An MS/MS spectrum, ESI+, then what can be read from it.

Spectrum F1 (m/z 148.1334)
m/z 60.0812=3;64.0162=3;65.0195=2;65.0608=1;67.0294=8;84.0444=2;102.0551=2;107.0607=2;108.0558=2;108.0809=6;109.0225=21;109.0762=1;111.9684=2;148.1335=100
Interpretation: Best ion formula, uncertain: C7H18NO2+. This spectrum alone may not be enough to confirm it. Retention time: 6.9 min.

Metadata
Sample origin: Staphylococcus aureus
Acquired on: Q Exactive
Preparation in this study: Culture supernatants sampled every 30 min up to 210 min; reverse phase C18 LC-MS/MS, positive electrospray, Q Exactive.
Run details: method: C18 reverse phase, positive mode, Q Exactive; material: culture supernatant; time: 090 min; medium: RPMI + 10% LB
Data set: U01 ReDU-MS2 Staphylococcus Aureus USA300 Orbitrap Tandem MS
MassIVE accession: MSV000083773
